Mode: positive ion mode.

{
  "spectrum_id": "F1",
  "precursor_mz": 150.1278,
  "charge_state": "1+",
  "peaks": [[91.0543, 100, "C7H7+"], [150.1278, 92, "C10H16N+ precursor"]]
}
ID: Tentatively Benzyltrimethylammonium, C[N+](C)(C)Cc1ccccc1 (C10H16N, [M]+). Likely class: Benzene and substituted derivatives. This scan alone may not settle the call. (p = 0.59). RT = 14.4 min.
Chance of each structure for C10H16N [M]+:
Benzyltrimethylammonium, C[N+](C)(C)Cc1ccccc1 (0.59)
none of these (0.41)

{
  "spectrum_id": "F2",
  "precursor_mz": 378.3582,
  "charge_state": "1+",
  "peaks": [[85.1013, 16, "C6H13+"], [89.0598, 100], [107.0705, 8, "C4H11O3+"], [133.0860, 28], [151.0966, 68, "C6H15O4+"], [361.3317, 17, "C21H45O4+"]]
}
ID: [M+NH4]+ of C21H44O4; a weak lead is 2-[2-(2-pentadecoxyethoxy)ethoxy]ethanol, CCCCCCCCCCCCCCCOCCOCCOCCO or something close to it. Likely class: Organooxygen compounds. (p = 0.66). RT = 14.4 min.
Chance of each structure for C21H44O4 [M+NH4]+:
2-[2-(2-pentadecoxyethoxy)ethoxy]ethanol, CCCCCCCCCCCCCCCOCCOCCOCCO (0.66)
none of these (0.34)

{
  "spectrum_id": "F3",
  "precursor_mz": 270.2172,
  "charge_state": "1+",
  "peaks": [[168.1019, 11, "C9H14NO2+"], [191.0116, 3], [207.1491, 12, "C12H19N2O+"], [219.7538, 3], [225.1394, 5], [225.1601, 100, "C12H21N2O2+"], [260.8289, 3], [270.2172, 73, "C14H28N3O2+ precursor"]]
}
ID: C14H28N3O2+; most likely C14H27N3O2 as [M+H]+. No structure assigned. (p = 0.87). RT = 14.5 min

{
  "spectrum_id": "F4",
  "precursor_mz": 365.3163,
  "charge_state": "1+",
  "peaks": [[81.0700, 13, "C6H9+"], [83.0855, 17, "C6H11+"], [95.0854, 16, "C7H11+"], [97.1011, 7, "C7H13+"], [98.0598, 15, "C5H8NO+"], [109.1009, 7, "C8H13+"], [115.0866, 63, "C5H11N2O+"], [121.1009, 14, "C9H13+"], [123.1168, 5, "C9H15+"], [135.1171, 11, "C10H15+"], [139.9397, 3], [141.8161, 3], [149.1324, 5, "C11H17+"], [166.1894, 3], [234.7688, 4], [250.2523, 6, "C17H32N+"], [290.3018, 3], [319.3105, 34, "C21H39N2+"], [323.3050, 23, "C20H39N2O+"], [347.3065, 67, "C22H39N2O+"], [365.3168, 100, "C22H41N2O2+ precursor"]]
}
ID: Probably FA 17:1 amide of ornithine, C22H42N2O3, as [M+H-H2O]+. (p = 0.77). RT = 14.6 min

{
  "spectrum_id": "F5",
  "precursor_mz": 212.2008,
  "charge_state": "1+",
  "peaks": [[79.0543, 4, "C6H7+"], [81.0700, 23, "C6H9+"], [83.0488, 3, "C5H7O+"], [83.0856, 55, "C6H11+"], [85.0649, 5, "C5H9O+"], [93.0698, 7, "C7H9+"], [95.0856, 40, "C7H11+"], [97.0648, 23, "C6H9O+"], [97.1012, 76, "C7H13+"], [100.0756, 33, "C5H10NO+"], [107.0853, 22, "C8H11+"], [109.1012, 16, "C8H13+"], [111.0806, 25, "C7H11O+"], [111.1168, 23, "C8H15+"], [114.0912, 25, "C6H12NO+"], [121.1012, 38], [123.1165, 6, "C9H15+"], [125.0962, 17, "C8H13O+"], [128.1075, 5, "C7H14NO+"], [131.1529, 4], [135.1167, 27, "C10H15+"], [137.1324, 5, "C10H17+"], [139.1113, 5, "C9H15O+"], [142.1236, 4, "C8H16NO+"], [164.8580, 4], [170.1905, 19, "C11H24N+"], [177.1637, 72, "C13H21+"], [195.1742, 36, "C13H23O+"], [212.2011, 100, "C13H26NO+ precursor"]]
}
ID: A weak lead: FA 13:1 amide, C13H25NO, [M+H]+. (p = 0.60). RT = 14.8 min

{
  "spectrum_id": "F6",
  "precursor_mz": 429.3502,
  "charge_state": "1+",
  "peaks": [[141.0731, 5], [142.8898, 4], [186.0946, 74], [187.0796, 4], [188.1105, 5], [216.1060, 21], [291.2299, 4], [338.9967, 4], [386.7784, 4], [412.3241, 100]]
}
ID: Losses from the precursor: NH3 to 412.3241. Ranked ion formulas (unconfirmed): C24H49N2O2S+ (79% of fragment height). RT = 14.8 min

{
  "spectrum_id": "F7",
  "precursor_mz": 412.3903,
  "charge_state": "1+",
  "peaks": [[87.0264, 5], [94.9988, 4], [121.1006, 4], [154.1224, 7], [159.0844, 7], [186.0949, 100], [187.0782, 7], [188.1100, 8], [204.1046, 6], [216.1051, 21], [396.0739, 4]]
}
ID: Best ion formula, uncertain: C24H50N3O2+. This ion alone may not settle the call. Much of the strong signal is not assigned to this ion. RT = 14.9 min

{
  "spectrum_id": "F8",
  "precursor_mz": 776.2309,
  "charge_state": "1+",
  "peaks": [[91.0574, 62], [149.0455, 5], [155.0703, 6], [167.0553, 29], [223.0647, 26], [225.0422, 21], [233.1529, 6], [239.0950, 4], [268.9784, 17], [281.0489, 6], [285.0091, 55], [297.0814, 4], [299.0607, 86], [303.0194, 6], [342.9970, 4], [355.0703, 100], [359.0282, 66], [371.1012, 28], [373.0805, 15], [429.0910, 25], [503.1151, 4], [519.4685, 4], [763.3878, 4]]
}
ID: Likely siloxane background ion. (p = 0.95). RT = 14.9 min

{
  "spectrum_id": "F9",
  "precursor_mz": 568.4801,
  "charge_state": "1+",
  "peaks": [[85.1014, 18, "C6H13+"], [89.0598, 100], [97.1011, 6, "C7H13+"], [133.0863, 67], [177.1122, 9], [327.2028, 6, "C14H31O8+"], [530.9547, 5], [551.4541, 9, "C30H63O8+"]]
}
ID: [M+NH4]+ of C30H62O8; a weak lead is CCCCCCCCCCCCCCCCOCCOCCOCCOCCOCCOCCOCCO or something close to it. Likely class: Organooxygen compounds. (p = 0.69). RT = 15.0 min.
Chance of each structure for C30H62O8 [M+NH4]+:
CCCCCCCCCCCCCCCCOCCOCCOCCOCCOCCOCCOCCO (0.69)
none of these (0.31)

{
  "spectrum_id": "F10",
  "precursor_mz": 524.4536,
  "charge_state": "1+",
  "peaks": [[83.0860, 4], [85.1015, 6, "C6H13+"], [89.0598, 100], [97.1012, 4], [133.0861, 49], [177.1123, 17], [283.1743, 9, "C12H27O7+"], [408.1991, 4], [507.4265, 21, "C28H59O7+"]]
}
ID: [M+NH4]+ of C28H58O7; a weak lead is CCCCCCCCCCCCCCCCOCCOCCOCCOCCOCCOCCO or something close to it. (p = 0.56). RT = 15.0 min.
Chance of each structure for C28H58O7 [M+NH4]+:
CCCCCCCCCCCCCCCCOCCOCCOCCOCCOCCOCCO (0.56)
none of these (0.44)

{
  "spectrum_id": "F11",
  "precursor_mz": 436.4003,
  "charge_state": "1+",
  "peaks": [[76.0563, 6], [85.1011, 10, "C6H13+"], [89.0598, 100], [133.0860, 40], [160.0994, 6], [195.1229, 33, "C8H19O5+"], [263.9129, 6], [419.3741, 37, "C24H51O5+"]]
}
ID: Likely 2-[2-[2-(2-hexadecoxyethoxy)ethoxy]ethoxy]ethanol, CCCCCCCCCCCCCCCCOCCOCCOCCOCCO or a close isomer (C24H50O5, [M+NH4]+). (p = 0.72). RT = 15.0 min.
Chance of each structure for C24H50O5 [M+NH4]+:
2-[2-[2-(2-hexadecoxyethoxy)ethoxy]ethoxy]ethanol, CCCCCCCCCCCCCCCCOCCOCCOCCOCCO (0.72)
none of these (0.28)

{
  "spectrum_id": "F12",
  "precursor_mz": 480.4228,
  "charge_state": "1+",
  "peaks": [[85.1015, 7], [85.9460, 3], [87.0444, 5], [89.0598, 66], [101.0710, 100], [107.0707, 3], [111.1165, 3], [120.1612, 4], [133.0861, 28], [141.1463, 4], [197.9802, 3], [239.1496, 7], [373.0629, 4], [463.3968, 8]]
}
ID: By mass alone: 133.0861 C6H13O3+, 101.0710 C4H9N2O+, 89.0598 C4H9O2+, 85.1015 C6H13+. RT = 15.0 min

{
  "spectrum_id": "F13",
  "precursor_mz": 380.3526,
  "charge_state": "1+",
  "peaks": [[79.0547, 5, "C6H7+"], [81.0700, 73, "C6H9+"], [83.0857, 22, "C6H11+"], [85.1013, 5, "C6H13+"], [89.0597, 3], [91.0543, 2], [93.0701, 8, "C7H9+"], [95.0856, 69, "C7H11+"], [97.1012, 20, "C7H13+"], [107.0856, 5, "C8H11+"], [109.1013, 51, "C8H13+"], [111.0804, 3], [111.1169, 8, "C8H15+"], [121.1013, 12, "C9H13+"], [123.1167, 34, "C9H15+"], [127.1118, 3], [133.1012, 4], [135.1168, 5, "C10H15+"], [137.1326, 12, "C10H17+"], [141.1282, 2], [149.1326, 3], [151.1486, 5, "C11H19+"], [161.1316, 2], [163.1478, 4], [172.9179, 2], [180.9848, 2], [181.1209, 2], [223.2063, 2], [237.2227, 2], [327.3036, 3], [335.3279, 3], [345.3160, 21, "C24H41O+"], [363.3261, 100, "C24H43O2+"], [380.3521, 24, "C24H46NO2+ precursor"]]
}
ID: C24H46NO2+; most likely C24H42O2 as [M+NH4]+. No structure assigned. (p = 0.85). RT = 15.1 min

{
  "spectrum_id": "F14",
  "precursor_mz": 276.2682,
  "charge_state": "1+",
  "peaks": [[91.0542, 23, "C7H7+"], [138.1143, 5], [142.1590, 71, "C9H20N+"], [175.8672, 5], [184.2059, 54, "C12H26N+"], [247.1891, 5], [276.2680, 100, "C19H34N+ precursor"]]
}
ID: Tentatively Benzyl-tributylammonium, CCCC[N+](CCCC)(CCCC)Cc1ccccc1 (C19H34N, [M]+). Likely class: Benzene and substituted derivatives. (p = 0.59). RT = 15.1 min.
Chance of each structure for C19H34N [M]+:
Benzyl-tributylammonium, CCCC[N+](CCCC)(CCCC)Cc1ccccc1 (0.59)
none of these (0.41)

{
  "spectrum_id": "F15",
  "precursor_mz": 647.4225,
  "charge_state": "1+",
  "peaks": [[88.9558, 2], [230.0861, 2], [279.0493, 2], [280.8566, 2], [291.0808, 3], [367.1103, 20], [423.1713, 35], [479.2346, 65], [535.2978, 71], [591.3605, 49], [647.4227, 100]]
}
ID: Losses from the precursor: C4H8 to 591.3605. Ranked ion formulas (unconfirmed): C30H63O14+ (90% of fragment height). The first would be C30H62O14 as [M+H]+. Under C30H63O14+: fragment formulas: 591.3605 C26H55O14+, 535.2978 C22H47O14+, 479.2346 C18H39O14+, 423.1713 C14H31O14+, 367.1103 C10H23O14+. RT = 15.2 min

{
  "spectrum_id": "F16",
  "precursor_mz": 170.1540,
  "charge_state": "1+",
  "peaks": [[111.1169, 25, "C8H15+"], [128.1434, 100, "C8H18N+"], [170.1541, 90, "C10H20NO+ precursor"]]
}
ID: C10H20NO+; most likely C10H19NO as [M+H]+. No structure assigned. (p = 0.92). RT = 15.3 min
